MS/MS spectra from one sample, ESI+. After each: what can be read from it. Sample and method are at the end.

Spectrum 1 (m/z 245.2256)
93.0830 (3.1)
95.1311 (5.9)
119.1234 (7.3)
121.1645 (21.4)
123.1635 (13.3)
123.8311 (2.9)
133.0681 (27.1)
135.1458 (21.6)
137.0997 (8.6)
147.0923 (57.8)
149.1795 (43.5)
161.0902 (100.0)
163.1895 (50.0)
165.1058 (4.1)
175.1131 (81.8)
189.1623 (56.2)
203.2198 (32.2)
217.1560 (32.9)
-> The ion is C18H29+. This scan alone may not settle the call. Much of the strong signal is not assigned to this ion. tR 1371 s.

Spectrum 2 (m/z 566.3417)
425.2907 (100.0) [C24H41O6+ loss of C3H12NO3P]
478.2232 (2.3)
505.4500 (2.6)
525.4244 (2.6)
547.4380 (2.4)
548.4800 (36.3)
-> The ion is C27H53NO9P+. Likely class: Glycerophospholipids. This scan alone may not settle the call. tR 1393 s.

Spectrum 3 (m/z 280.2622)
95.0854 (17.5) [C7H11+ loss of C11H23NO]
97.1010 (8.3) [C7H13+ loss of C11H21NO]
109.1010 (18.2) [C8H13+ loss of C10H21NO]
114.0911 (7.9) [C6H12NO+ loss of C12H22]
121.1010 (8.2) [C9H13+ loss of C9H21NO]
123.1166 (11.7) [C9H15+ loss of C9H19NO]
128.1067 (7.4) [C7H14NO+ loss of C11H20]
133.1009 (8.9) [C10H13+ loss of C8H21NO]
135.1166 (9.2) [C10H15+ loss of C8H19NO]
147.1165 (7.9) [C11H15+ loss of C7H19NO]
149.1322 (9.6) [C11H17+ loss of C7H17NO]
161.1321 (8.0)
163.1478 (8.2) [C12H19+ loss of C6H15NO]
165.1634 (9.3) [C12H21+ loss of C6H13NO]
179.1791 (8.2) [C13H23+ loss of C5H11NO]
245.2258 (58.2) [C18H29+ loss of H2O + NH3]
263.2365 (77.2) [C18H31O+ loss of NH3]
280.2628 (100.0) [precursor]
-> A weak lead: FA 18:2 amide, C18H33NO, [M+H]+. tR 1350 s.

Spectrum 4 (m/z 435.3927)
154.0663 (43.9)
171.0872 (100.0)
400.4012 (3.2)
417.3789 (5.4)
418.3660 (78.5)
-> Neutral losses: NH3 to 418.3660. Low-mass fragments fit 171.0872 C6H11N4O2+. Formula: undetermined. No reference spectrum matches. tR 1366 s.

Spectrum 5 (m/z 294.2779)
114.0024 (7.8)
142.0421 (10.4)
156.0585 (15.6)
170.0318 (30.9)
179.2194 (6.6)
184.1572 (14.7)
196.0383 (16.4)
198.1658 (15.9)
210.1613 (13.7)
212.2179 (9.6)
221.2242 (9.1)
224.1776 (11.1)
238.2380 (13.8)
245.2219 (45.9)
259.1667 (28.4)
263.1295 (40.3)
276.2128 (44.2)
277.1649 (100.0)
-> Ion formula probably C19H36NO+. This scan alone may not settle the call. Much of the strong signal is not assigned to this ion. tR 1323 s.

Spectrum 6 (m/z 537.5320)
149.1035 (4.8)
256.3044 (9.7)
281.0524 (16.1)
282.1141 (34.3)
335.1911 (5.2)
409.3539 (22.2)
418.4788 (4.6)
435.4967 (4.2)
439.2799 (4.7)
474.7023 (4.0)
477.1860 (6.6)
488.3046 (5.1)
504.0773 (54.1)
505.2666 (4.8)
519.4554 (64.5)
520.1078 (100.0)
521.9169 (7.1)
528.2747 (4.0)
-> Ion formula probably C34H69N2O2+. This scan alone may not settle the call. Much of the strong signal is not assigned to this ion. tR 1398 s.

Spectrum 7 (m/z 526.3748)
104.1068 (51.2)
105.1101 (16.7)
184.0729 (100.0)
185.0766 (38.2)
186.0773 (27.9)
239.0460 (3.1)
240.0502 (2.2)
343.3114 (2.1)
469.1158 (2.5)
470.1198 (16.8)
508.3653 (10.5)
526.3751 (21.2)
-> Ion formula probably C26H55NO7P+. The selected precursor is its M+2 isotope peak. tR 1382 s.

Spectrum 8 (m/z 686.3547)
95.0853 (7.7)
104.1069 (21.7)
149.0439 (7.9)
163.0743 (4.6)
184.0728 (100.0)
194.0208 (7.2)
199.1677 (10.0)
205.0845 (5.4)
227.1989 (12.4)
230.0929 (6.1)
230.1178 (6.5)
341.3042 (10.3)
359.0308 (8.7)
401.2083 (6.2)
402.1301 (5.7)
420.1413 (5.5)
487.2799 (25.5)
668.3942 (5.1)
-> Low-mass fragments fit 104.1069 C5H14NO+, 95.0853 C7H11+. Formula: undetermined. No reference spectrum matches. tR 1384 s.

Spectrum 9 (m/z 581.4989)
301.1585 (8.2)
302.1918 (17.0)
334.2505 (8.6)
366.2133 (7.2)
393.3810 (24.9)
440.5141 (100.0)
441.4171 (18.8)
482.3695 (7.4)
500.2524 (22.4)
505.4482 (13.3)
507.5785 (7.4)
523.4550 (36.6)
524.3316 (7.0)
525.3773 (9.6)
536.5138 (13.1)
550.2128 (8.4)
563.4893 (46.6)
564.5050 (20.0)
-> Ion formula probably C36H66N2NaO2+. This ion alone may not settle the call. tR 1313 s.

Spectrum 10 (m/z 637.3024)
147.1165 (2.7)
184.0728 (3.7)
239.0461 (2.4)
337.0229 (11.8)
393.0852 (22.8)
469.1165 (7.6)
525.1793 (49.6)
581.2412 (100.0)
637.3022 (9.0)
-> Neutral losses: C4H8 to 581.2412. Tentative formulas, best first: C27H50NaO15+ (100% of fragment height). Top candidate: [M+Na]+ of C27H50O15. If C27H50NaO15+: main product ions: 581.2412 C23H42NaO15+, 525.1793 C19H34NaO15+, 469.1165 C15H26NaO15+, 393.0852 C11H21O15+, 337.0229 C7H13O15+. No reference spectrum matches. tR 1388 s.

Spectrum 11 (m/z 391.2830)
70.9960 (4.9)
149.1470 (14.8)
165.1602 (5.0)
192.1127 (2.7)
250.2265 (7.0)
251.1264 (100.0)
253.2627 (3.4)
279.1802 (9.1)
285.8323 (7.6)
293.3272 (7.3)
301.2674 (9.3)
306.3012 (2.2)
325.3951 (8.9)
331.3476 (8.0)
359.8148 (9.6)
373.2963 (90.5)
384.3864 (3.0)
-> Ion formula probably C24H39O4+. tR 1374 s.

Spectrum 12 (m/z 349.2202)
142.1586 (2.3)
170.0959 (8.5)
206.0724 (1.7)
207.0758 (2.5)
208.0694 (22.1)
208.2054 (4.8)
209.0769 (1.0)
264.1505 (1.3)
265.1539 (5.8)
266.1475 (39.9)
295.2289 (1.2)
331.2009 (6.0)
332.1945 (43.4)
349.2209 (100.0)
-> Neutral losses: NH3 to 332.1945. Low-mass fragments fit 142.1586 C9H20N+. Tentative formulas, best first: C16H30N4NaO3+ (77% of fragment height). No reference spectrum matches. tR 1309 s.

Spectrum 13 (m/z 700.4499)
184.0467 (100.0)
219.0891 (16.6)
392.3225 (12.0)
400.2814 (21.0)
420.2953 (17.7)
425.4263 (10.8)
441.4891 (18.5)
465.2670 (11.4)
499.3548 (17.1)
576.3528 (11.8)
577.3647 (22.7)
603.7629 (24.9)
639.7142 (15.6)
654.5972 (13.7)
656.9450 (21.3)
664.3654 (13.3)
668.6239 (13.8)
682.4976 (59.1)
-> Ion formula probably C37H67NO9P+. This scan alone may not settle the call. tR 1397 s.

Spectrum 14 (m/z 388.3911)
119.0854 (38.4) [C9H11+]
268.2996 (12.4) [C18H38N+ loss of C9H12]
270.3154 (2.0) [C18H40N+ loss of C9H10]
370.2776 (1.1)
388.3929 (100.0) [precursor]
-> Ion formula probably C27H50N+. This scan alone may not settle the call. tR 1400 s.
Structure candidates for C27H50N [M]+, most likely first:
  (4-ethylphenyl)methyl-hexadecyl-dimethylazanium, CCCCCCCCCCCCCCCC[N+](C)(C)Cc1ccc(CC)cc1 0.29
  something else 0.71

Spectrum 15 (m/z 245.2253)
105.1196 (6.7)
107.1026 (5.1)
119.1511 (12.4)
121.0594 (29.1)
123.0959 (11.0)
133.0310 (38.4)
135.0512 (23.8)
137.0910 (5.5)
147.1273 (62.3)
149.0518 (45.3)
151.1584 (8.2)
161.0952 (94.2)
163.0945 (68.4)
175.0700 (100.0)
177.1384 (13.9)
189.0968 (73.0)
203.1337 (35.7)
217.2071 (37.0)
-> The ion is C18H29+. This scan alone may not settle the call. Much of the strong signal is not assigned to this ion. tR 1305 s.

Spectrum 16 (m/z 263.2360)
95.0855 (12.6) [C7H11+ loss of C11H20O]
107.0854 (2.3) [C8H11+ loss of C10H20O]
109.1011 (12.3) [C8H13+ loss of C10H18O]
119.0853 (1.8) [C9H11+ loss of C9H20O]
121.1010 (3.9) [C9H13+ loss of C9H18O]
123.1167 (8.1) [C9H15+ loss of C9H16O]
133.1011 (3.4) [C10H13+ loss of C8H18O]
135.1167 (3.4) [C10H15+ loss of C8H16O]
137.1322 (4.7) [C10H17+ loss of C8H14O]
147.1167 (3.5) [C11H15+ loss of C7H16O]
149.1323 (3.6) [C11H17+ loss of C7H14O]
151.1480 (3.0) [C11H19+ loss of C7H12O]
161.1322 (3.5) [C12H17+ loss of C6H14O]
163.1479 (3.7) [C12H19+ loss of C6H12O]
165.1636 (3.7) [C12H21+ loss of C6H10O]
175.1478 (3.3) [C13H19+ loss of C5H12O]
245.2260 (21.1) [C18H29+ loss of H2O]
263.2366 (100.0) [precursor]
-> Likely the lipid FA 18:2 (C18H32O2, [M+H-H2O]+). tR 1316 s.

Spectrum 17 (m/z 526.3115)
95.0859 (2.4)
104.1066 (3.5)
106.0496 (48.3) [C3H8NO3+]
133.0856 (4.1) [C6H13O3+]
155.0101 (7.0) [C3H8O5P+]
184.0728 (100.0) [C5H15NO4P+]
185.0764 (41.9)
186.0773 (24.4)
233.0830 (13.8)
234.0869 (7.6)
267.2640 (2.1)
341.3040 (36.7) [C21H41O3+ loss of C3H8NO6P]
385.2729 (7.2)
465.2330 (3.8)
508.3254 (3.1)
-> A weak lead: LPS 18:0, C24H48NO9P, [M+H]+. tR 1318 s.

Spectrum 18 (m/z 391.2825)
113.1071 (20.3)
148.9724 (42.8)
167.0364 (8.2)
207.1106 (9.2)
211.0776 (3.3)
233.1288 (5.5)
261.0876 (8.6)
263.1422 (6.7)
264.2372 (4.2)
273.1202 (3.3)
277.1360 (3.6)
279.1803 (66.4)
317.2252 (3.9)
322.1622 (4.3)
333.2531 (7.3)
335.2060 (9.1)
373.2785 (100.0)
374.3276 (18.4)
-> Ion formula probably C24H39O4+. Much of the strong signal is not assigned to this ion. tR 1290 s.

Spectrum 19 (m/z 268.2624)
95.0855 (9.2) [C7H11+ loss of C10H23NO]
97.1011 (15.0) [C7H13+ loss of C10H21NO]
100.0756 (6.4) [C5H10NO+ loss of C12H24]
109.1010 (7.3) [C8H13+ loss of C9H21NO]
111.0803 (5.4) [C7H11O+ loss of C10H23N]
111.1167 (9.5) [C8H15+ loss of C9H19NO]
114.0912 (11.5) [C6H12NO+ loss of C11H22]
121.1010 (8.8) [C9H13+ loss of C8H21NO]
123.1166 (5.8) [C9H15+ loss of C8H19NO]
128.1068 (9.3) [C7H14NO+ loss of C10H20]
135.1167 (12.7) [C10H15+ loss of C7H19NO]
142.1223 (6.8) [C8H16NO+ loss of C9H18]
149.1323 (11.9)
163.1479 (7.9)
177.1635 (5.8)
233.2259 (39.6) [C17H29+ loss of H2O + NH3]
251.2364 (33.8) [C17H31O+ loss of NH3]
268.2629 (100.0) [precursor]
-> A weak lead: FA 17:1 amide, C17H33NO, [M+H]+. tR 1306 s.

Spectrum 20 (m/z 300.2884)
95.0854 (16.2) [C7H11+]
97.1010 (4.3) [C7H13+]
109.1009 (10.7) [C8H13+ loss of C10H25NO2]
123.1165 (6.3) [C9H15+ loss of C9H23NO2]
137.1317 (2.3)
239.2363 (9.0) [C16H31O+ loss of C2H7NO]
282.2784 (26.6) [C18H36NO+ loss of H2O]
283.2626 (100.0) [C18H35O2+ loss of NH3]
300.2891 (97.2) [precursor]
-> [M+H]+ of C18H37NO2; probably Palmitoylethanolamide, CCCCCCCCCCCCCCCC(=O)NCCO or a near isomer. Likely class: Organonitrogen compounds. tR 1350 s.
Structure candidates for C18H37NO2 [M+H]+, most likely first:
  Palmitoylethanolamide, CCCCCCCCCCCCCCCC(=O)NCCO 0.75
  2-aminoethyl hexadecanoate, CCCCCCCCCCCCCCCC(=O)OCCN 0.04
  something else 0.21

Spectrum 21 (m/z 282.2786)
95.0854 (4.4) [C7H11+ loss of C11H25NO]
97.1010 (6.3) [C7H13+ loss of C11H23NO]
100.0755 (2.7) [C5H10NO+ loss of C13H26]
109.1010 (3.4) [C8H13+ loss of C10H23NO]
111.1165 (4.0) [C8H15+ loss of C10H21NO]
114.0911 (6.0) [C6H12NO+ loss of C12H24]
121.1009 (2.9) [C9H13+ loss of C9H23NO]
123.1164 (2.7) [C9H15+ loss of C9H21NO]
128.1066 (4.6) [C7H14NO+ loss of C11H22]
135.1166 (4.8) [C10H15+ loss of C8H21NO]
139.1114 (2.5) [C9H15O+ loss of C9H21N]
142.1222 (3.6) [C8H16NO+ loss of C10H20]
149.1321 (5.0) [C11H17+ loss of C7H19NO]
156.1380 (3.1) [C9H18NO+ loss of C9H18]
163.1476 (3.8)
247.2423 (18.9) [C18H31+ loss of H2O + NH3]
265.2528 (19.7) [C18H33O+ loss of NH3]
282.2791 (100.0) [precursor]
-> A weak lead: FA 18:1 amide, C18H35NO, [M+H]+. tR 1363 s.

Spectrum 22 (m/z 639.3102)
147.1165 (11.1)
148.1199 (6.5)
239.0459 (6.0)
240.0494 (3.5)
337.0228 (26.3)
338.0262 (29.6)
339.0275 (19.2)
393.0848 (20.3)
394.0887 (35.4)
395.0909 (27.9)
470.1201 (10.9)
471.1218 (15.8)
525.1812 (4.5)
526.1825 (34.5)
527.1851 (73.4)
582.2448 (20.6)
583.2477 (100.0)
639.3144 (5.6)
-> Neutral losses: C4H8 to 583.2477. Low-mass fragments fit 147.1165 C11H15+. Tentative formulas, best first: C31H47N2O12+ (75% of fragment height). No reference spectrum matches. tR 1327 s.

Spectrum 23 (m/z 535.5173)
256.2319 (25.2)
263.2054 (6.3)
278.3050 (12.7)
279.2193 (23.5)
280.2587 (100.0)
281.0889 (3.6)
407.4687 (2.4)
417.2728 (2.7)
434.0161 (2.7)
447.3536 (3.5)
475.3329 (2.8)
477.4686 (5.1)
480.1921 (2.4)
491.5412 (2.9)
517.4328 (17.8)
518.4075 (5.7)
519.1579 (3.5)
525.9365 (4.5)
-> Ion formula probably C34H67N2O2+. This scan alone may not settle the call. Much of the strong signal is not assigned to this ion. tR 1390 s.

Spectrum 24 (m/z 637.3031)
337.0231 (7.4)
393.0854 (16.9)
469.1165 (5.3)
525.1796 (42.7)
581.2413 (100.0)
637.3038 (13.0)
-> Neutral losses: C4H8 to 581.2413. Tentative formulas, best first: C29H49O15+ (92% of fragment height). Top candidate: [M+H]+ of C29H48O15. If C29H49O15+: peaks explained: 581.2413 C25H41O15+, 525.1796 C21H33O15+, 469.1165 C17H25O15+, 393.0854 C11H21O15+, 337.0231 C7H13O15+. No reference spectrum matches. tR 1324 s.

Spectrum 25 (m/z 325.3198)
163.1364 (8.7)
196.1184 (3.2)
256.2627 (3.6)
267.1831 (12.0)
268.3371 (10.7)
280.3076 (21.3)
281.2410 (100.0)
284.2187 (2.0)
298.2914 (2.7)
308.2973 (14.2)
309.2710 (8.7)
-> Ion formula probably C20H41N2O+. This scan alone may not settle the call. Much of the strong signal is not assigned to this ion. tR 1297 s.

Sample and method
Sample origin: Mus musculus
Mass spectrometer: LTQ Orbitrap Velos
Preparation in this study: MPLEx chloroform/methanol extraction of homogenized cortex, lipid phase analysed by reversed-phase LC-MS/MS (C18 HSS T3 150 mm column), positive mode, LTQ Orbitrap Velos.
Sample metadata: strain: C57BL/6J; time: 6 days; material: brain cortex; treatment: mock (PBS); extract: MPLEx chloroform/methanol, lipid phase; method: LC-MS/MS lipidomics, positive mode, C18 150 mm
Dataset: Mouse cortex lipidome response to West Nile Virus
Keywords: omics, lipidomics, WNV
MassIVE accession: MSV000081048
